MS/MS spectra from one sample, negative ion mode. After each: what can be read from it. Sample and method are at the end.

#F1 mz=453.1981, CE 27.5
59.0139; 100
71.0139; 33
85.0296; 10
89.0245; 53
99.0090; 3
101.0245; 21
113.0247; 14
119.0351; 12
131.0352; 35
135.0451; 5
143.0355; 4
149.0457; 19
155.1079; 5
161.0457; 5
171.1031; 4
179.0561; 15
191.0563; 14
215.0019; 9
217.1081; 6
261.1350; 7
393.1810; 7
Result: Tentatively 3-Hexenylvicianoside, CCC=CCCOC1OC(COC2OCC(O)C(O)C2O)C(O)C(O)C1O or a related isomer (C17H30O10, [M+CH3COO]-). Likely class: Fatty Acyls.
Fragment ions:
  261.1350: C12H21O6-
  217.1081: C10H17O5-
  191.0563: C7H11O6-
  179.0561: C6H11O6-
  171.1031: C9H15O3-
  161.0457: C6H9O5-
  155.1079: C9H15O2-
  149.0457: C5H9O5-
  135.0451: C8H7O2-
  131.0352: C5H7O4-
  119.0351: C4H7O4-
  113.0247: C5H5O3-
  101.0245: C4H5O3-
  89.0245: C3H5O3-
  85.0296: C4H5O2-
  71.0139: C3H3O2-
  59.0139: C2H3O2-

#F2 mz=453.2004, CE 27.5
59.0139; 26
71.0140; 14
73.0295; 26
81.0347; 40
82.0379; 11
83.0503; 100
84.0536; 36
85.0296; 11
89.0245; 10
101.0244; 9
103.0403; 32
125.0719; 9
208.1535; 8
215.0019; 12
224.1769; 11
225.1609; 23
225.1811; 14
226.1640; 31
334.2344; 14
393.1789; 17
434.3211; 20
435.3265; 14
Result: Losses from the precursor: C2H4O2 to 393.1789. Low-mass fragments fit 125.0719 C6H9N2O-, 103.0403 C4H7O3-, 101.0244 C4H5O3-, 89.0245 C3H5O3-, 85.0296 C4H5O2-, 83.0503 C5H7O-, 81.0347 C5H5O-, 73.0295 C3H5O2-, 71.0140 C3H3O2-, 59.0139 C2H3O2-.

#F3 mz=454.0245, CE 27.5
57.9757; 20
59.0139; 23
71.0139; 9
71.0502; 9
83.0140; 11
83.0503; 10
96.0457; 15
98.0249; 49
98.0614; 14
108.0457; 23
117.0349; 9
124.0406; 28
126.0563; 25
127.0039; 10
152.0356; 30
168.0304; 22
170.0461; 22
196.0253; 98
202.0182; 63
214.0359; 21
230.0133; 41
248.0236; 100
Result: Low-mass fragments fit 170.0461 C7H8NO4-, 127.0039 C5H3O4-, 126.0563 C6H8NO2-, 124.0406 C6H6NO2-, 108.0457 C6H6NO-, 98.0614 C5H8NO-, 98.0249 C4H4NO2-, 96.0457 C5H6NO-, 83.0503 C5H7O-, 83.0140 C4H3O2-, 71.0502 C4H7O-, 71.0139 C3H3O2-, 59.0139 C2H3O2-.

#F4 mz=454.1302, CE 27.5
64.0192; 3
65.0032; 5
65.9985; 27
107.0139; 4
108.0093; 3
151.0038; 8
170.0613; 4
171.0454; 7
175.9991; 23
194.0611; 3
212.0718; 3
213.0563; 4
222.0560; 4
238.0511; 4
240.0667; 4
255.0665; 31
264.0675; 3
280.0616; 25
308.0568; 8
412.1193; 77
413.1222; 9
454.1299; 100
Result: Ion formula probably C27H20NO6-.
Fragment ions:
  454.1299: C27H20NO6- (precursor)
  412.1193: C25H18NO5- (C2H2O lost)
  308.0568: C17H10NO5-
  280.0616: C16H10NO4-
  255.0665: C15H11O4-
  240.0667: C14H10NO3-
  238.0511: C14H8NO3-
  222.0560: C14H8NO2-
  213.0563: C13H9O3-
  212.0718: C13H10NO2-
  171.0454: C11H7O2-
  170.0613: C11H8NO-
  65.9985: C3NO-
  65.0032: C4HO-
Ranked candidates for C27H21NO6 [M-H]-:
  CC(=O)Oc1ccc2ccc(=O)oc2c1Cc1c(N(C)C)oc2ccc3ccccc3c2c1=O 0.14
  COc1ccc2cc(C3CC(=O)Oc4ccc(C(=O)c5ccccc5)c(O)c43)c(=O)n(C)c2c1 0.04
  something else 0.82

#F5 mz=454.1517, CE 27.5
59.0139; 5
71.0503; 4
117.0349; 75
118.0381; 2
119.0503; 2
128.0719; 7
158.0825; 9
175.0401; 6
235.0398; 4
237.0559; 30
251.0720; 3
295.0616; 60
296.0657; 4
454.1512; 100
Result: Ranked ion formulas (unconfirmed): C24H24NO8- 0.50. Top candidate: [M-H]- of C24H25NO8. Assuming C24H24NO8-: fragment formulas: 295.0616 C17H11O5-, 237.0559 C15H9O3-, 175.0401 C10H7O3-, 158.0825 C7H12NO3-, 128.0719 C6H10NO2-, 117.0349 C8H5O-, 71.0503 C4H7O-, 59.0139 C2H3O2-.

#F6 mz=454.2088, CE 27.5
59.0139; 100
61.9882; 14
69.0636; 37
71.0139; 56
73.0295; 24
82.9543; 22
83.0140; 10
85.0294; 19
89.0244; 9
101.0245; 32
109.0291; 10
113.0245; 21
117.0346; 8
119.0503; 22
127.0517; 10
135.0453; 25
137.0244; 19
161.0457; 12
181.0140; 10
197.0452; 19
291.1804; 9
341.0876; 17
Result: Low-mass fragments fit 161.0457 C6H9O5-, 127.0517 C5H7N2O2-, 113.0245 C5H5O3-, 101.0245 C4H5O3-, 89.0244 C3H5O3-, 85.0294 C4H5O2-, 83.0140 C4H3O2-, 73.0295 C3H5O2-, 71.0139 C3H3O2-, 59.0139 C2H3O2-. Often a marker: 113.0245 (hexuronic acid or hexose fragment); isomers are possible.

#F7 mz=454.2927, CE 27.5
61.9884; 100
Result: Ranked ion formulas (unconfirmed): C23H40N3O6- 0.75; C21H45NO7P- 0.09.

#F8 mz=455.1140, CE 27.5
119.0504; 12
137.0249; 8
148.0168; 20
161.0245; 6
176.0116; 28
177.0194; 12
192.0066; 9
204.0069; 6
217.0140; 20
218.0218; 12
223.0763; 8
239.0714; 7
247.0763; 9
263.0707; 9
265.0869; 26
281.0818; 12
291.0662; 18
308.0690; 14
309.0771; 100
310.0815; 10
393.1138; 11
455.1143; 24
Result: Ion formula probably C27H19O7-.
Fragment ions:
  455.1143: C27H19O7- (precursor)
  393.1138: C26H17O4- (CH2O3 lost)
  309.0771: C18H13O5-
  308.0690: C18H12O5-•
  291.0662: C18H11O4-
  281.0818: C17H13O4-
  265.0869: C17H13O3-
  263.0707: C17H11O3-
  247.0763: C17H11O2-
  239.0714: C15H11O3-
  223.0763: C15H11O2-
  218.0218: C11H6O5-•
  177.0194: C9H5O4-
  161.0245: C9H5O3-
  137.0249: C7H5O3-
  119.0504: C8H7O-

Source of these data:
Organism listed for the study: Scutellaria barbata
Mass spectrometer: Q Exactive
Title: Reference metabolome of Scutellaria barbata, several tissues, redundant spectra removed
